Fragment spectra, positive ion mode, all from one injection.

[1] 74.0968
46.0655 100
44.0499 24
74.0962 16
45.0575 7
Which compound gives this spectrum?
The ion is C4H12N+. May be an in-source fragment. (p = 0.98).
Peaks:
- m/z 44.0499 C2H6N+ loss of C2H6
- m/z 46.0655 C2H8N+ loss of C2H4
- m/z 74.0962 C4H12N+ (precursor)

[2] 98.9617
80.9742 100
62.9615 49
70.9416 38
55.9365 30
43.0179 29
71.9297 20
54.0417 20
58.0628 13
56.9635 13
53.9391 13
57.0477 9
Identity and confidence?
Likely inorganic or metal-containing ion. (p = 0.80).

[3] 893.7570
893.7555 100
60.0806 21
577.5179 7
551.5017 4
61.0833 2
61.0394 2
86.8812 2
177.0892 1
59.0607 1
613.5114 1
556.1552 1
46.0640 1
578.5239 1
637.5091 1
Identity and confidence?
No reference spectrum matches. No confident formula. Low-mass fragments fit 60.0806 C3H10N+, 59.0607 C2H7N2+.

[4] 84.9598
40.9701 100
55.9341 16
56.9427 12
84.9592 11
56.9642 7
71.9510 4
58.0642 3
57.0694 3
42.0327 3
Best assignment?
Likely inorganic or metal-containing ion. (p = 0.80).

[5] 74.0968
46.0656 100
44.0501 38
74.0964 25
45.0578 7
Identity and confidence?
The ion is C4H12N+. May be an in-source fragment. (p = 0.98).
Peaks:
- m/z 44.0501 C2H6N+ loss of C2H6
- m/z 46.0656 C2H8N+ loss of C2H4
- m/z 74.0964 C4H12N+ (precursor)

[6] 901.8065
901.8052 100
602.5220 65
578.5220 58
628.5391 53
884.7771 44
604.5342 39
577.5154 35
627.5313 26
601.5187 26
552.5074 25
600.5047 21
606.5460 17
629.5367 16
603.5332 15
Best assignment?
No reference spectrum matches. No confident formula. Mass differences fit NH3 to 884.7771.

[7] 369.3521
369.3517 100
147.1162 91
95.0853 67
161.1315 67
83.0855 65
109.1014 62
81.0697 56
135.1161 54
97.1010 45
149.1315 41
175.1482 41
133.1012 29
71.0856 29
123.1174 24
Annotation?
Tentatively 5-beta-cholestan-3-beta,6-beta-diol, CC(C)CCCC(C)C1CCC2C3CC(O)C4CC(O)CCC4(C)C3CCC12C or a related isomer (C27H48O2, [M+H-2H2O]+). (p = 0.67).
Peaks:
- m/z 71.0856 C5H11+
- m/z 81.0697 C6H9+
- m/z 83.0855 C6H11+
- m/z 95.0853 C7H11+
- m/z 97.1010 C7H13+
- m/z 109.1014 C8H13+
- m/z 123.1174 C9H15+
- m/z 133.1012 C10H13+
- m/z 135.1161 C10H15+
- m/z 147.1162 C11H15+
- m/z 149.1315 C11H17+
- m/z 161.1315 C12H17+
- m/z 175.1482 C13H19+
- m/z 369.3517 C27H45+ (precursor)
Candidates, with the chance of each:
- Cholesterol, CC(C)CCCC(C)C1CCC2C3CC=C4CC(O)CCC4(C)C3CCC12C as [M+H-H2O]+: 0.30
- 5-beta-cholestan-3-beta,6-beta-diol, CC(C)CCCC(C)C1CCC2C3CC(O)C4CC(O)CCC4(C)C3CCC12C as [M+H-2H2O]+: 0.05
- something else: 0.65

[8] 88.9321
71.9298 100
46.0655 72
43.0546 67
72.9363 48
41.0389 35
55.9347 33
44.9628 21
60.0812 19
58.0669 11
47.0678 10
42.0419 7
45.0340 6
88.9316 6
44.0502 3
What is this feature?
Reads as iron adduct ion (FeHO2+). (p = 0.97).

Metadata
Species: Homo sapiens
Instrument: 6545 Q-TOF LC/MS
Dose: 10 uL injection
Data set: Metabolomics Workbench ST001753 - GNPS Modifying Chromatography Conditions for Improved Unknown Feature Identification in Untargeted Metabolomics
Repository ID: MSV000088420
